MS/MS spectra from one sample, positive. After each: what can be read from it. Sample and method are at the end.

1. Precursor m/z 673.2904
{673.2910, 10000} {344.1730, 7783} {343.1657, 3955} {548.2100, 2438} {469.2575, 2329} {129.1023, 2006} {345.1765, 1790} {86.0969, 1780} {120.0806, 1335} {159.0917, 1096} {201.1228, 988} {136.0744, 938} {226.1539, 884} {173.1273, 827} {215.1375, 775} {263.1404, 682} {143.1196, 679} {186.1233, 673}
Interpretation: Small ions: 159.0917 C10H11N2+, 129.1023 C6H13N2O+, 120.0806 C8H10N+, 86.0969 C5H12N+. Possible markers: 120.0806 (phenylalanine immonium), 86.0969 (leucine or isoleucine immonium). RT 270 s.

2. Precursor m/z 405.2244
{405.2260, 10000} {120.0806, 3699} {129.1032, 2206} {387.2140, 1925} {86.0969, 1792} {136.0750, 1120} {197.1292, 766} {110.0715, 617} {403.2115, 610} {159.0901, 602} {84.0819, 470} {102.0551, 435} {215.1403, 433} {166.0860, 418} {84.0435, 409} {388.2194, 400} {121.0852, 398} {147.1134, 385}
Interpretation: Precursor loses H2O to 387.2140. Small ions: 120.0806 C8H10N+, 110.0715 C5H8N3+, 102.0551 C4H8NO2+, 86.0969 C5H12N+. Possible markers: 120.0806 (phenylalanine immonium), 110.0715 (histidine immonium), 86.0969 (leucine or isoleucine immonium). RT 254 s.

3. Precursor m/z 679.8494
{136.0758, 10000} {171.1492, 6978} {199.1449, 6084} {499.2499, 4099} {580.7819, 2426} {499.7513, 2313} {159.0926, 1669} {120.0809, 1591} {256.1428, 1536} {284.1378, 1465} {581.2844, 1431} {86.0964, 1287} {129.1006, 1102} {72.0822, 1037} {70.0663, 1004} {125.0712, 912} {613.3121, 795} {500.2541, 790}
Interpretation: Small ions: 171.1492 C9H19N2O+, 136.0758 C8H10NO+, 125.0712 C6H9N2O+, 120.0809 C8H10N+, 86.0964 C5H12N+. Possible markers: 136.0758 (tyrosine immonium), 120.0809 (phenylalanine immonium). RT 277 s.

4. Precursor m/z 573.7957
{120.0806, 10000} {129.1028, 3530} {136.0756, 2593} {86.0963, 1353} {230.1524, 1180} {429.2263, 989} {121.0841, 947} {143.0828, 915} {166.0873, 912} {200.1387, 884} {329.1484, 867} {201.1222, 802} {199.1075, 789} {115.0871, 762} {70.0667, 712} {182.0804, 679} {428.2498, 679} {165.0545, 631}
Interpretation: Small ions: 136.0756 C8H10NO+, 129.1028 C6H13N2O+, 120.0806 C8H10N+, 115.0871 C5H11N2O+, 86.0963 C5H12N+. Possible markers: 136.0756 (tyrosine immonium), 120.0806 (phenylalanine immonium). RT 256 s.

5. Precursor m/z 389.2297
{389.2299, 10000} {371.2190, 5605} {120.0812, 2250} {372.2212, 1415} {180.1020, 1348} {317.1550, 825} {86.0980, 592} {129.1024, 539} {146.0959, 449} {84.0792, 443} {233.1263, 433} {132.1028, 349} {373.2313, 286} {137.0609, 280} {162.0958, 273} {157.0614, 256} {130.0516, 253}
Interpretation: Precursor loses H2O to 371.2190. Formula candidates: C19H29N6O3+ (score 0.71, explains 51%). The first would be C19H28N6O3 as [M+H]+. Under C19H29N6O3+: fragment formulas: 371.2190 C19H27N6O2+, 180.1020 C10H14NO2+, 157.0614 C6H9N2O3+, 146.0959 C10H12N+, 132.1028 C6H14NO2+, 129.1024 C6H13N2O+, 120.0812 C8H10N+. RT 273 s.

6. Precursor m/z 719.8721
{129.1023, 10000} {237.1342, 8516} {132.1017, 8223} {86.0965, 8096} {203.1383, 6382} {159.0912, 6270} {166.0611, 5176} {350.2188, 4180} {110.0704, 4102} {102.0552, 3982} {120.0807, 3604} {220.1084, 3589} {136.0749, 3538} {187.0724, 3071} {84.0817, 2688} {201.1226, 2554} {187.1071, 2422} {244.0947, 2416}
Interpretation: Small ions: 159.0912 C10H11N2+, 132.1017 C6H14NO2+, 129.1023 C6H13N2O+, 120.0807 C8H10N+, 102.0552 C4H8NO2+, 86.0965 C5H12N+. Possible markers: 159.0912 (tryptophan immonium), 120.0807 (phenylalanine immonium), 86.0965 (leucine or isoleucine immonium). RT 276 s.

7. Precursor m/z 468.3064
{156.0768, 10000}[C6H10N3O2+] {110.0708, 4907}[C5H8N3+] {468.3043, 3633}[C24H42N3O6+ precursor] {345.1807, 2913} {465.2031, 1665} {344.1749, 1243} {157.0805, 1173} {466.2934, 839} {466.2034, 695} {129.0999, 625} {120.0816, 534}[C8H10N+] {346.1840, 478} {86.0985, 376} {166.0836, 376} {130.0661, 358} {95.0625, 344} {111.0755, 337} {171.1159, 327}
Interpretation: Likely formula C24H41N3O6 ([M+H]+, ion C24H42N3O6+). This scan alone may not settle the call. RT 281 s.
Candidates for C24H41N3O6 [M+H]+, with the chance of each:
CCCCCCCCC1OOC(CCCCCCCC(=O)NC(Cc2cnc[nH]2)C(=O)O)O1 (in silico) 0.14
something else 0.86

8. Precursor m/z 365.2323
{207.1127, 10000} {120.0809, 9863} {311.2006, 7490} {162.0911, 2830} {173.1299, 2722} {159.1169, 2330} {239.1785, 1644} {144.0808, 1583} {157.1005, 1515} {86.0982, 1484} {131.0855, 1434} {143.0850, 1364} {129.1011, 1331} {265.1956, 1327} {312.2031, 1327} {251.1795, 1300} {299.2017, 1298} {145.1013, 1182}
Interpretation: Precursor loses 3 H2O to 311.2006. Small ions: 159.1169 C12H15+, 145.1013 C11H13+, 144.0808 C10H10N+, 143.0850 C11H11+, 131.0855 C10H11+, 120.0809 C8H10N+. Possible markers: 120.0809 (phenylalanine immonium). RT 253 s.

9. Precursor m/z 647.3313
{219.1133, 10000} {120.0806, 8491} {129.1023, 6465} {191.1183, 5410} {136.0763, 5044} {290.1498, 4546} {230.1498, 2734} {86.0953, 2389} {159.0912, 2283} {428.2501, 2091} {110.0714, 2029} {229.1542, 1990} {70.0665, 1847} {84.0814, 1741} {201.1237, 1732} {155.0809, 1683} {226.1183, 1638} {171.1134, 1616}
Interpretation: Small ions: 159.0912 C10H11N2+, 129.1023 C6H13N2O+, 120.0806 C8H10N+, 110.0714 C5H8N3+. Possible markers: 159.0912 (tryptophan immonium), 120.0806 (phenylalanine immonium), 110.0714 (histidine immonium). RT 273 s.

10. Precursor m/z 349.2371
{349.2374, 10000}[C21H33O4+ precursor] {283.2061, 4121}[C20H27O+] {295.2058, 3923}[C21H27O+] {159.1164, 2299}[C12H15+] {147.1171, 1985}[C11H15+] {313.2157, 1981}[C21H29O2+] {145.1007, 1707}[C11H13+] {171.1174, 1628}[C13H15+] {157.1007, 1603}[C12H13+] {133.1007, 1582}[C10H13+] {301.2174, 1578} {331.2267, 1547}[C21H31O3+] {253.1957, 1456}[C19H25+] {285.2206, 1434}[C20H29O+] {107.0861, 1431}[C8H11+] {131.0855, 1328}[C10H11+] {187.1119, 1298}[C13H15O+] {277.1957, 1248}[C21H25+]
Interpretation: [M+H]+ of C21H32O4; best candidate, uncertain: Alfadolone, CC12CC(=O)C3C(CCC4CC(O)CCC43C)C1CCC2C(=O)CO. Likely class: Steroids and steroid derivatives. RT 269 s.
Candidates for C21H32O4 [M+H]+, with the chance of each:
Alfadolone, CC12CC(=O)C3C(CCC4CC(O)CCC43C)C1CCC2C(=O)CO 0.64
17alpha,21-Dihydroxypregnenolone, CC12CCC(O)CC1=CCC1C2CCC2(C)C1CCC2(O)C(=O)CO 0.11
CC(=O)C1CCC2C3CCC4CC(O)CCC4(C)C3C3CC12C(O)O3 0.04
CC(=O)C1C(O)CC2C3CCC4CC(O)CCC4(C)C3CC(=O)C21C 0.03
something else 0.18

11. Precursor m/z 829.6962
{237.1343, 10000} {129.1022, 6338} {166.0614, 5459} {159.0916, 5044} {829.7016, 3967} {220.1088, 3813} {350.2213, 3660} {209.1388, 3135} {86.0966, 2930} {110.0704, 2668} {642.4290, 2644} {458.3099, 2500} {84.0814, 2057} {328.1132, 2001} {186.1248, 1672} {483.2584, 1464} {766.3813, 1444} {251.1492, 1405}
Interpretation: Small ions: 159.0916 C10H11N2+, 129.1022 C6H13N2O+, 86.0966 C5H12N+. Possible markers: 159.0916 (tryptophan immonium), 86.0966 (leucine or isoleucine immonium). RT 289 s.

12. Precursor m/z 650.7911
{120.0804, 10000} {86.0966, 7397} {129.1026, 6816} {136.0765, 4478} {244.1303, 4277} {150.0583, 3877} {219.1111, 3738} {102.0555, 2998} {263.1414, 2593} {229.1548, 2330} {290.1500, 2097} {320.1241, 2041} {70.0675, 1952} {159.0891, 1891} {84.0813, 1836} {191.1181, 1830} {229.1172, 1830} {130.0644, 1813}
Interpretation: Small ions: 129.1026 C6H13N2O+, 120.0804 C8H10N+, 102.0555 C4H8NO2+, 86.0966 C5H12N+, 84.0813 C5H10N+. Possible markers: 120.0804 (phenylalanine immonium), 86.0966 (leucine or isoleucine immonium), 84.0813 (lysine or pipecolate immonium). RT 275 s.

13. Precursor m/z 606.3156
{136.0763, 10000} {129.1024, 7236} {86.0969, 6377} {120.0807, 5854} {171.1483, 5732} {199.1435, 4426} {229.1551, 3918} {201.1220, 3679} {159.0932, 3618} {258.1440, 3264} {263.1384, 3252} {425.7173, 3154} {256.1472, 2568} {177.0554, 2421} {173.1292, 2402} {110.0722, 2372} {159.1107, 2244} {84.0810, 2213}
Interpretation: Small ions: 129.1024 C6H13N2O+, 120.0807 C8H10N+, 86.0969 C5H12N+, 84.0810 C5H10N+. Possible markers: 120.0807 (phenylalanine immonium), 86.0969 (leucine or isoleucine immonium), 84.0810 (lysine or pipecolate immonium). RT 259 s.

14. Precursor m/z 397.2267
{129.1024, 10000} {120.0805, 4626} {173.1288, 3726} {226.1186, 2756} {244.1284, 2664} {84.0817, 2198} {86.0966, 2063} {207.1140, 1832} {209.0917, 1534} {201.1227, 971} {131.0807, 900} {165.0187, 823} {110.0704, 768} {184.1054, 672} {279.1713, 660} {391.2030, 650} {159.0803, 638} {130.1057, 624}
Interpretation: Small ions: 173.1288 C8H17N2O2+, 129.1024 C6H13N2O+, 120.0805 C8H10N+, 86.0966 C5H12N+. Possible markers: 120.0805 (phenylalanine immonium), 86.0966 (leucine or isoleucine immonium). Formula candidates: C19H33N4O3S+ (score 0.14, explains 62%). RT 257 s.

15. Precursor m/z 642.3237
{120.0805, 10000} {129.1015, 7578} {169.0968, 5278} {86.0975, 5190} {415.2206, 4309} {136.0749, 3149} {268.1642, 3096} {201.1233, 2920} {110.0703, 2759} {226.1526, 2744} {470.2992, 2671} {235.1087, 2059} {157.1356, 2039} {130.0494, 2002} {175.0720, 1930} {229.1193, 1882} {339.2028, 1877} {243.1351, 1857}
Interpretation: Small ions: 169.0968 C8H13N2O2+, 130.0494 C5H8NO3+, 120.0805 C8H10N+. Possible markers: 120.0805 (phenylalanine immonium). RT 260 s.

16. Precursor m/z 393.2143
{120.0809, 10000}[C8H10N+] {235.1081, 3855}[C12H15N2O3+] {86.0968, 2891}[C5H12N+] {130.0656, 2488}[C9H8N+] {129.1031, 2466}[C6H13N2O+] {200.1404, 2209} {175.0861, 2087}[C10H11N2O+] {166.0865, 1572}[C9H12NO2+] {234.1229, 1442}[C12H16N3O2+] {217.0967, 1267}[C12H13N2O2+] {170.0579, 1114} {201.1252, 1093}[C12H15N3+•] {155.1184, 970}[C8H15N2O+] {121.0841, 958} {141.1036, 942} {70.0658, 878}[C4H8N+] {190.0856, 872}[C11H12NO2+] {183.1136, 805}[C9H15N2O2+]
Interpretation: Tentatively Leu-Asn-Phe, CC(C)CC(N)C(=O)NC(CC(N)=O)C(=O)NC(Cc1ccccc1)C(=O)O or a related isomer (C19H28N4O5, [M+H]+). Likely class: Polypeptides. RT 252 s.

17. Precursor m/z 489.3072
{233.1653, 10000}[C14H21N2O+] {120.0810, 7251}[C8H10N+] {86.0971, 5176}[C5H12N+] {261.1595, 4143}[C15H21N2O2+] {229.1558, 3855} {129.1020, 2822}[C6H13N2O+] {116.0703, 2627}[C5H10NO2+] {263.1398, 1927}[C14H19N2O3+] {234.1692, 1399} {70.0658, 1047}[C4H8N+] {136.0749, 1028}[C8H10NO+] {169.0965, 964}[C8H13N2O2+] {230.1570, 829} {229.1217, 783}[C15H17O2+] {130.0655, 732}[C9H8N+] {199.1813, 728}[C11H23N2O+] {201.1250, 709} {262.1592, 663}[C19H20N+]
Interpretation: Likely formula C26H40N4O5 ([M+H]+, ion C26H41N4O5+). Likely class: Polypeptides. This scan alone may not settle the call. RT 278 s.

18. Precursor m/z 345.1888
{273.1672, 10000}[C12H26NaO5+] {345.1886, 9048}[C15H30NaO7+ precursor] {274.1705, 1522} {147.1145, 456} {107.0848, 363} {145.1001, 356} {299.1977, 296} {86.0963, 294} {311.2037, 251} {283.2016, 246} {293.1913, 230} {119.0847, 217} {105.0727, 215} {159.1142, 213} {157.1008, 211} {120.0808, 207} {201.1205, 205}
Interpretation: Likely formula C15H30O7 ([M+Na]+, ion C15H30NaO7+). This scan alone may not settle the call. RT 279 s.
Candidates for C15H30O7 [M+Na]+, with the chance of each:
CCCCOCCOCCOCCOCCOCCC(=O)O 0.39
CC(O)COC(C)COC(C)COC(C)COCCC(=O)O 0.07
something else 0.54

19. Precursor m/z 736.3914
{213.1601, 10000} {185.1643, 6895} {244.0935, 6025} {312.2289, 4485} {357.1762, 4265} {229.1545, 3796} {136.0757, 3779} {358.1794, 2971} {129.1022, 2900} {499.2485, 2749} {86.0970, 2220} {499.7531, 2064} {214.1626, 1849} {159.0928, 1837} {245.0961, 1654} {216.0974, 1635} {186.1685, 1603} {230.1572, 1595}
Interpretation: Small ions: 136.0757 C8H10NO+, 129.1022 C6H13N2O+, 86.0970 C5H12N+. Possible markers: 136.0757 (tyrosine immonium), 86.0970 (leucine or isoleucine immonium). RT 288 s.

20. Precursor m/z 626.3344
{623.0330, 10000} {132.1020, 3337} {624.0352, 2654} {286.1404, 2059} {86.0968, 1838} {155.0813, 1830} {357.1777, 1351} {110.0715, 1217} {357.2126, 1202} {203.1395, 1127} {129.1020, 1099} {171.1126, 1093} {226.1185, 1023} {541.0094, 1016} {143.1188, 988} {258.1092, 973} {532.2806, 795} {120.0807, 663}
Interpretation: Small ions: 171.1126 C8H15N2O2+, 155.0813 C7H11N2O2+, 132.1020 C6H14NO2+, 129.1020 C6H13N2O+, 120.0807 C8H10N+, 110.0715 C5H8N3+, 86.0968 C5H12N+. Possible markers: 86.0968 (leucine or isoleucine immonium). RT 266 s.

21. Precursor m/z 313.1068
{267.1017, 10000}[C17H15O3+] {249.0901, 5557}[C17H13O2+] {221.0961, 3696}[C16H13O+] {295.0964, 3601}[C18H15O4+] {225.0916, 3591}[C15H13O2+] {277.0850, 2722}[C18H13O3+] {268.1076, 2607} {207.0806, 1713}[C15H11O+] {239.1054, 1283} {179.0858, 1132}[C14H11+] {107.0475, 1113} {250.0940, 1108} {159.1175, 1104} {145.0636, 1068} {253.0842, 1003} {145.1009, 838}[C11H13+] {197.0981, 820} {296.0978, 811}
Interpretation: Likely formula C18H16O5 ([M+H]+, ion C18H17O5+). RT 270 s.

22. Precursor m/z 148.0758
{106.0652, 10000}[C7H8N+] {130.0650, 8179}[C9H8N+] {148.0759, 6860}[C9H10NO+ precursor] {103.0548, 4060}[C8H7+] {94.0652, 1410}[C6H8N+] {131.0681, 1342} {120.0808, 1312}[C8H10N+] {105.0447, 1092} {104.0527, 1044} {107.0680, 969} {118.0653, 713}[C8H8N+] {95.0508, 603} {77.0372, 561} {105.0689, 450}[C8H9+] {91.0561, 373} {128.0505, 337} {93.0659, 279} {79.0556, 246}
Interpretation: [M+H]+ of C9H9NO, probably O=C1CCc2ccccc2N1. Likely class: Quinolines and derivatives. RT 257 s.
Candidates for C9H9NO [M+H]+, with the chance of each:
O=C1CCc2ccccc2N1 0.82
something else 0.18

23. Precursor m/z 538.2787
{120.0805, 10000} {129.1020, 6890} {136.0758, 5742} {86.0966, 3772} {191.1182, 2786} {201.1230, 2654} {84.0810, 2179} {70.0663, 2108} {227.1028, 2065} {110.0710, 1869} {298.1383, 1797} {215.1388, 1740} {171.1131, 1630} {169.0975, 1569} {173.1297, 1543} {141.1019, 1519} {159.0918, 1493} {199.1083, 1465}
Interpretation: Small ions: 171.1131 C8H15N2O2+, 169.0975 C8H13N2O2+, 159.0918 C10H11N2+, 141.1019 C7H13N2O+, 136.0758 C8H10NO+, 129.1020 C6H13N2O+, 120.0805 C8H10N+, 110.0710 C5H8N3+, 86.0966 C5H12N+, 84.0810 C5H10N+. Possible markers: 136.0758 (tyrosine immonium), 120.0805 (phenylalanine immonium), 110.0710 (histidine immonium). RT 254 s.

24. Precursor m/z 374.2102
{215.1218, 10000}[C10H19N2OS+] {102.0376, 3311}[C4H8NS+] {193.0473, 1913} {172.0761, 1788}[C11H10NO+] {216.1268, 1782} {86.0964, 1646}[C5H12N+] {144.0840, 1155}[C7H14NS+] {85.0111, 1143}[C4H5S+] {112.1113, 1110}[C7H14N+] {130.0313, 1038}[C5H8NOS+] {217.1201, 927} {133.1037, 887}[C7H17S+] {146.0971, 757}[C10H12N+] {170.1025, 685} {247.9317, 594} {372.2506, 594} {145.1047, 529}[C8H17S+] {243.1179, 522}
Interpretation: Best ion formula, uncertain: C17H32N3O4S+. This scan alone may not settle the call. RT 283 s.

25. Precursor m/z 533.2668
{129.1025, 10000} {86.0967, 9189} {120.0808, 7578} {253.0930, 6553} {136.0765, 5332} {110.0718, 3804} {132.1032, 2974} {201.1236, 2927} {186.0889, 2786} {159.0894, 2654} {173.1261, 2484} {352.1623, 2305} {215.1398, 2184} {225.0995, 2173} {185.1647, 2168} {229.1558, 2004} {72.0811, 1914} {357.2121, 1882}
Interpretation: Small ions: 129.1025 C6H13N2O+, 120.0808 C8H10N+, 86.0967 C5H12N+, 72.0811 C4H10N+. Possible markers: 120.0808 (phenylalanine immonium), 86.0967 (leucine or isoleucine immonium). RT 252 s.

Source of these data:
Source: Rattus norvegicus
Acquired on: impact
Method: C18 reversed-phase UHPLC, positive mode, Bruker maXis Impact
Material: cecal content
Tags: GNPS, Metabolomics
Repository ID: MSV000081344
